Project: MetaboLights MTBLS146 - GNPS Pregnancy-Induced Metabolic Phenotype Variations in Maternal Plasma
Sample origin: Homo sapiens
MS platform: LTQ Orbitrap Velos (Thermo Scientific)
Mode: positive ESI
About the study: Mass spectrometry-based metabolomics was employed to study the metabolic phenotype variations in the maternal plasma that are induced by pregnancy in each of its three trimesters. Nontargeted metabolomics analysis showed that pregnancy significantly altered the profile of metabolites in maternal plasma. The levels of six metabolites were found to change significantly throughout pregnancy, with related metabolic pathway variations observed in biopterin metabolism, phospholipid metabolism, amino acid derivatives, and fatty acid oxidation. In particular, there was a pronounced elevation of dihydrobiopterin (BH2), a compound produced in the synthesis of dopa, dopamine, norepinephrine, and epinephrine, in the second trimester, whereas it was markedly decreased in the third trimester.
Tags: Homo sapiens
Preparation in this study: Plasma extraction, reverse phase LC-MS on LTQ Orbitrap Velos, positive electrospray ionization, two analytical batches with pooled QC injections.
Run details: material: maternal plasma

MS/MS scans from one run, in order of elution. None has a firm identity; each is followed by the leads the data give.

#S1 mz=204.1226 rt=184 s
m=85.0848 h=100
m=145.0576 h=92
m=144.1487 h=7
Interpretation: Composition C9H18NO4+; not identified further. This scan alone may not settle the call.

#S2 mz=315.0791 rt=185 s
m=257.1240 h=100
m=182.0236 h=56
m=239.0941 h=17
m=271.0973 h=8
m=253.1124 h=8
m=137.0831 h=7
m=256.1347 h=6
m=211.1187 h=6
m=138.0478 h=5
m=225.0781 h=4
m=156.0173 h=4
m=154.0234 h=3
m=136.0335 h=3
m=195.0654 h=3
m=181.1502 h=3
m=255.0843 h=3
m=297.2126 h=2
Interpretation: Tentative composition C10H16N2NaO8+. This scan alone may not settle the call. Some main peaks are unassigned, so the spectrum may be mixed.

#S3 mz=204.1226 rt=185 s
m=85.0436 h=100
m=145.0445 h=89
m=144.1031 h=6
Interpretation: Composition C9H18NO4+; not identified further. This scan alone may not settle the call. Some main peaks are unassigned, so the spectrum may be mixed.

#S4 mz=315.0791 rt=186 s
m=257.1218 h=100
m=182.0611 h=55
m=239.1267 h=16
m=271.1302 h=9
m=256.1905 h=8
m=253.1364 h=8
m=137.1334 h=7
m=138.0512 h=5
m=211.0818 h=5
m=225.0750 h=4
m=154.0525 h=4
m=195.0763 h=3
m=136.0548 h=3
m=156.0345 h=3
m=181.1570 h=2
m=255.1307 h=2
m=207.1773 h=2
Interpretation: Tentative composition C10H16N2NaO8+. This scan alone may not settle the call. Some main peaks are unassigned, so the spectrum may be mixed.

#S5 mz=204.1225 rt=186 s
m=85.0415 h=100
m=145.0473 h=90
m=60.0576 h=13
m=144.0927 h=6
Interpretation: Composition C9H18NO4+; not identified further. This scan alone may not settle the call. Some main peaks are unassigned, so the spectrum may be mixed.

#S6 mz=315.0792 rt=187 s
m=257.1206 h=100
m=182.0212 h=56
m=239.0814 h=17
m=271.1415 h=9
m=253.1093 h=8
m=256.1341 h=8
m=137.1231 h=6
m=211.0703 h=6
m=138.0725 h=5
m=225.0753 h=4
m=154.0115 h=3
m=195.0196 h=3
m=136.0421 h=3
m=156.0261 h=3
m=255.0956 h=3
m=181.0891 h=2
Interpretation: Tentative composition C10H16N2NaO8+. This scan alone may not settle the call. Some main peaks are unassigned, so the spectrum may be mixed.

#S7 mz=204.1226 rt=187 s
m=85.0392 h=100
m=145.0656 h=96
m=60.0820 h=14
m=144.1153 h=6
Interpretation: Composition C9H18NO4+; not identified further. This scan alone may not settle the call. Some main peaks are unassigned, so the spectrum may be mixed.

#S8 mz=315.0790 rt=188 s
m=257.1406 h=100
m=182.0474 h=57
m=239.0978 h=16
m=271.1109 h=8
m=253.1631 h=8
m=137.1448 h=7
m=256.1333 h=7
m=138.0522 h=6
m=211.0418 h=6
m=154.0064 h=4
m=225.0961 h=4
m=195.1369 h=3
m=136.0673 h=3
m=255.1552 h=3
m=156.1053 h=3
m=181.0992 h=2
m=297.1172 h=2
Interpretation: Tentative composition C10H16N2NaO8+. This scan alone may not settle the call. Some main peaks are unassigned, so the spectrum may be mixed.

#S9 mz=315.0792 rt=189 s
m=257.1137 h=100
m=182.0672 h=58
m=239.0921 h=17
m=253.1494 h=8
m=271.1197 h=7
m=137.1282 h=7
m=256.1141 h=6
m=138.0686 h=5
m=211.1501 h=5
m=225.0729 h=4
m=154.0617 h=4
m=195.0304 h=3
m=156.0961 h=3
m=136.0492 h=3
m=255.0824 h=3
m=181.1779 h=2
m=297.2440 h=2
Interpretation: Tentative composition C10H16N2NaO8+. This scan alone may not settle the call. Some main peaks are unassigned, so the spectrum may be mixed.

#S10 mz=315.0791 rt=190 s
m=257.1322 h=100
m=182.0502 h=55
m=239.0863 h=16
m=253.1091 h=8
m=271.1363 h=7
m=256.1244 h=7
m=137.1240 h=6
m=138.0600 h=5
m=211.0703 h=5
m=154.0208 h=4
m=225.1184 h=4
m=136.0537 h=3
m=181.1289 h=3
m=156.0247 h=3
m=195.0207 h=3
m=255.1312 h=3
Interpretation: Composition C10H16N2NaO8+; not identified further. This scan alone may not settle the call. Some main peaks are unassigned, so the spectrum may be mixed.

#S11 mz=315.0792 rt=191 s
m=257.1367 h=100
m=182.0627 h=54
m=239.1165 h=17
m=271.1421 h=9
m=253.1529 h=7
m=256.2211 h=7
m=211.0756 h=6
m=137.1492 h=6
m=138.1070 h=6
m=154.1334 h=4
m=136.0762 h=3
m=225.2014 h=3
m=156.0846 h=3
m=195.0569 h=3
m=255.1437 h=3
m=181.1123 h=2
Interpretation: Tentative composition C10H16N2NaO8+. This scan alone may not settle the call. Some main peaks are unassigned, so the spectrum may be mixed.

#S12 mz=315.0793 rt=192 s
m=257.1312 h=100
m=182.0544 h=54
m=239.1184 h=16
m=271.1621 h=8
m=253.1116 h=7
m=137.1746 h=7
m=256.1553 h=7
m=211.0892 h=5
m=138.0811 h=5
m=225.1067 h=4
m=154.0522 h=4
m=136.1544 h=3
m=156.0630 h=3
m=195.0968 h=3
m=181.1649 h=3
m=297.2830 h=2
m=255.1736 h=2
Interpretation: Tentative composition C10H16N2NaO8+. This scan alone may not settle the call. Some main peaks are unassigned, so the spectrum may be mixed.

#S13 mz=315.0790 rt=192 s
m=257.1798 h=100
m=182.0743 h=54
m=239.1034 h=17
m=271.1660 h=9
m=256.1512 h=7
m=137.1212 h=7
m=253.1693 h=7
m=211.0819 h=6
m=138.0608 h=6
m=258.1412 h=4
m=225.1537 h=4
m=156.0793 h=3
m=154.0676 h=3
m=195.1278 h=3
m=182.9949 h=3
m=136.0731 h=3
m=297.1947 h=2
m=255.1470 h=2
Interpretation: Tentative composition C10H16N2NaO8+. This scan alone may not settle the call. Some main peaks are unassigned, so the spectrum may be mixed.

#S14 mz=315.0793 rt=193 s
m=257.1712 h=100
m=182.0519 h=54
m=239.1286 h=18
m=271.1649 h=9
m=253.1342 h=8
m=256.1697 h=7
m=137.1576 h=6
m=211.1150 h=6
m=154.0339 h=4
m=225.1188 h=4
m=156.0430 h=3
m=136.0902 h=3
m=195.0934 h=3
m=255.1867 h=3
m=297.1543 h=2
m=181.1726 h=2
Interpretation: Composition C10H16N2NaO8+; not identified further. This scan alone may not settle the call. Some main peaks are unassigned, so the spectrum may be mixed.

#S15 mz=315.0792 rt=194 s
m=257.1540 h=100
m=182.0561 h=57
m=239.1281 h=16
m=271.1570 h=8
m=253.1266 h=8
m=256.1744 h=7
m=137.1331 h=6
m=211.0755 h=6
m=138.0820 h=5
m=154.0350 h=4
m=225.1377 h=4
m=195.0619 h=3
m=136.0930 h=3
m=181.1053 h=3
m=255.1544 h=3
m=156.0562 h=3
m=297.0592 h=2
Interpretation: Composition C10H16N2NaO8+; not identified further. This scan alone may not settle the call. Some main peaks are unassigned, so the spectrum may be mixed.

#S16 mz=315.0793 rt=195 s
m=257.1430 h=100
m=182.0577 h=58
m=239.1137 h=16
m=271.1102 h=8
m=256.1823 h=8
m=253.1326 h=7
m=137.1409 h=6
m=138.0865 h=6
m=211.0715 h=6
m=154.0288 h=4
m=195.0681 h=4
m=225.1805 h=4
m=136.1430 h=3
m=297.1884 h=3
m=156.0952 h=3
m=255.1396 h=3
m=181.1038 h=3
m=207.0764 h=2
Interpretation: Composition C10H16N2NaO8+; not identified further. This scan alone may not settle the call. Some main peaks are unassigned, so the spectrum may be mixed.

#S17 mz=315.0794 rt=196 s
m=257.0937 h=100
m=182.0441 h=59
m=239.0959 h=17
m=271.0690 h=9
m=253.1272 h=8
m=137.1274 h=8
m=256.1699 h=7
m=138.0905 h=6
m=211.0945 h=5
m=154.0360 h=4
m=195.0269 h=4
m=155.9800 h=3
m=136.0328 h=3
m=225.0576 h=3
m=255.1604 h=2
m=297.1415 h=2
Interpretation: Composition C10H16N2NaO8+; not identified further. This scan alone may not settle the call. Some main peaks are unassigned, so the spectrum may be mixed.

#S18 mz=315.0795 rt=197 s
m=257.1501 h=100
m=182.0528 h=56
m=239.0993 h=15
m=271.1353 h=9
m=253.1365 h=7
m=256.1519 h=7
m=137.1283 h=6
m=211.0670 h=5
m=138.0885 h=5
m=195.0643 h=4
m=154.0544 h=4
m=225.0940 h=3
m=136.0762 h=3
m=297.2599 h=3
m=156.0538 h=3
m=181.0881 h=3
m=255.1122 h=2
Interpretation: Composition C10H16N2NaO8+; not identified further. This scan alone may not settle the call. Some main peaks are unassigned, so the spectrum may be mixed.

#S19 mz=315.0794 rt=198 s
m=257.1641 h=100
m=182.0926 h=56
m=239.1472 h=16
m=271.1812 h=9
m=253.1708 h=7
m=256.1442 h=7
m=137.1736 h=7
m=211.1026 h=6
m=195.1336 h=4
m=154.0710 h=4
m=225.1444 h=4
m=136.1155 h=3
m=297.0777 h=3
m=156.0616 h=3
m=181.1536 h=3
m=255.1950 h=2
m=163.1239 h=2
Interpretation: Composition C10H16N2NaO8+; not identified further. This scan alone may not settle the call. Some main peaks are unassigned, so the spectrum may be mixed.

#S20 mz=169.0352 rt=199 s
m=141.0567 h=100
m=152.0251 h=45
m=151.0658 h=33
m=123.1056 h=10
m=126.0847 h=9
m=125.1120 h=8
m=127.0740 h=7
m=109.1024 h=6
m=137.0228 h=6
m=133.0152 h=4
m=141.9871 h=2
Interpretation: Composition C5H5N4O3+; not identified further. This scan alone may not settle the call. Some main peaks are unassigned, so the spectrum may be mixed.

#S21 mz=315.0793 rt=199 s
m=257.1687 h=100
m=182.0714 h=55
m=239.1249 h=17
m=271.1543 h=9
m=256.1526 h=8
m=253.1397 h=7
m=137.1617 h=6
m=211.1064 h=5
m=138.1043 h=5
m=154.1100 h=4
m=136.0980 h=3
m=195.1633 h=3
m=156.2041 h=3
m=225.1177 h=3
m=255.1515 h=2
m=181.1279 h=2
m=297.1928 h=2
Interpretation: Composition C10H16N2NaO8+; not identified further. This scan alone may not settle the call. Some main peaks are unassigned, so the spectrum may be mixed.

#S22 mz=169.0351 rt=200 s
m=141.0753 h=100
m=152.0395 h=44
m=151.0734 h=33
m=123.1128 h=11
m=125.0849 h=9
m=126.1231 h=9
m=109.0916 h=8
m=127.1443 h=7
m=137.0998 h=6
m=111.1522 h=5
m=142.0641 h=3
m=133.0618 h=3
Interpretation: Composition C5H5N4O3+; not identified further. This scan alone may not settle the call. Some main peaks are unassigned, so the spectrum may be mixed.
